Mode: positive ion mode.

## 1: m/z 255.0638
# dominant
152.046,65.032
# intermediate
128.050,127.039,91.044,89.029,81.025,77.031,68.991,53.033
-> Best ion formula, uncertain: C15H11O4+. This scan alone may not settle the call. Much of the strong signal is not assigned to this ion. RT = 1.5 min

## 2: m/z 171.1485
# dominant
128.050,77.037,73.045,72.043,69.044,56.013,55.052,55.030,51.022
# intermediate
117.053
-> C9H19N2O+; most likely C9H18N2O as [M+H]+. No structure assigned. This scan alone may not settle the call. RT = 1.6 min.
Peak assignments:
- 77.037 C6H5+
- 72.043 C3H6NO+
- 69.044 C3H5N2+
- 56.013 C2H2NO+
- 55.052 C4H7+
- 55.030 C2H3N2+
- 51.022 C4H3+

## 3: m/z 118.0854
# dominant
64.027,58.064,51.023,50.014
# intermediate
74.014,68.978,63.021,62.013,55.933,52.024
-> Ion formula C5H12NO2+; adduct and structure open. This scan alone may not settle the call. RT = 1.6 min.
Peak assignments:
- 58.064 C3H8N+
- 51.023 C4H3+

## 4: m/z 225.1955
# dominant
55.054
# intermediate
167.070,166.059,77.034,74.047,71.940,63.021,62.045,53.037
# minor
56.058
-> C13H25N2O+; most likely C13H24N2O as [M+H]+. No structure assigned. RT = 2.1 min.
Candidates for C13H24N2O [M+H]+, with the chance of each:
- 0.15 Dicyclohexylurea, O=C(NC1CCCCC1)NC1CCCCC1
- 0.85 something else
Peak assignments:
- 63.021 C5H3+
- 55.054 C4H7+
- 53.037 C4H5+

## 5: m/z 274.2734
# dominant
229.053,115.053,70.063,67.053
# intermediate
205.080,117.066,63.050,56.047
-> Best ion formula, uncertain: C16H36NO2+. Much of the strong signal is not assigned to this ion. RT = 2.0 min

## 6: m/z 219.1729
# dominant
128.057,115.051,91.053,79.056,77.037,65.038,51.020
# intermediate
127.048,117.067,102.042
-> Best ion formula, uncertain: C15H23O+. Much of the strong signal is not assigned to this ion. RT = 1.8 min

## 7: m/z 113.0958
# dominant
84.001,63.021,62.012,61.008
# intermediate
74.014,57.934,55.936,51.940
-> C7H13O+; most likely C7H12O as [M+H]+. No structure assigned. Much of the strong signal is not assigned to this ion. RT = 1.6 min

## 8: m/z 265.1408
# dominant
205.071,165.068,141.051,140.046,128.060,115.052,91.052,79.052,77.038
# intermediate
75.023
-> Best ion formula, uncertain: C15H21O4+. Much of the strong signal is not assigned to this ion. RT = 1.7 min

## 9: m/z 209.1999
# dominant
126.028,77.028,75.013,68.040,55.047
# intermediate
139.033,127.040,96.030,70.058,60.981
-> Ion formula C13H25N2+; adduct and structure open. This scan alone may not settle the call. Much of the strong signal is not assigned to this ion. RT = 1.6 min

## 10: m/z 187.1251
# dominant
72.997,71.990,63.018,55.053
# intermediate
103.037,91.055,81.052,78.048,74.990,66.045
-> C9H19N2S+; most likely C9H18N2S as [M+H]+. No structure assigned. This scan alone may not settle the call. RT = 1.8 min.
Peak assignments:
- 91.055 C7H7+
- 71.990 C2H2NS+
- 55.053 C4H7+

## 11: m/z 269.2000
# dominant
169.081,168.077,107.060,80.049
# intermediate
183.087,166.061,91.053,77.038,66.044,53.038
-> C18H25N2+; most likely C18H24N2 as [M+H]+. No structure assigned. This scan alone may not settle the call. RT = 1.9 min.
Candidates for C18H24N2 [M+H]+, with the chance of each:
- 0.22 6PPD, CC(C)CC(C)Nc1ccc(Nc2ccccc2)cc1
- 0.11 4-N-hexan-2-yl-1-N-phenylbenzene-1,4-diamine, CCCCC(C)Nc1ccc(Nc2ccccc2)cc1
- 0.67 something else
Peak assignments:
- 107.060 C6H7N2+
- 91.053 C7H7+
- 80.049 C5H6N+
- 77.038 C6H5+
- 53.038 C4H5+

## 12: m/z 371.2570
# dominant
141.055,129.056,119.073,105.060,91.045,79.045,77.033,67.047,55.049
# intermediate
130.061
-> Best ion formula, uncertain: C24H35O3+. This scan alone may not settle the call. Much of the strong signal is not assigned to this ion. RT = 1.9 min

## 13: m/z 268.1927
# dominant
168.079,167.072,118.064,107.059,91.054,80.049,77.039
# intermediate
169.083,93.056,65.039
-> Fragments with one fitting formula: 91.054 C7H7+, 77.039 C6H5+, 65.039 C5H5+. RT = 1.9 min

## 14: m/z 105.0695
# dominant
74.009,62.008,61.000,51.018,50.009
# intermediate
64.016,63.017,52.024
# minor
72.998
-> Ion formula C8H9+; adduct and structure open. Much of the strong signal is not assigned to this ion. RT = 2.0 min

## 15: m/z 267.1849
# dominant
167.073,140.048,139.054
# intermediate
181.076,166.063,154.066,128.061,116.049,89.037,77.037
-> Probably not a sample metabolite as such: calcium adduct ion, CaC14H29NO+. RT = 1.7 min

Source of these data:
Sample origin: Antarctic bacteria
Instrument: Agilent QTOF
Study: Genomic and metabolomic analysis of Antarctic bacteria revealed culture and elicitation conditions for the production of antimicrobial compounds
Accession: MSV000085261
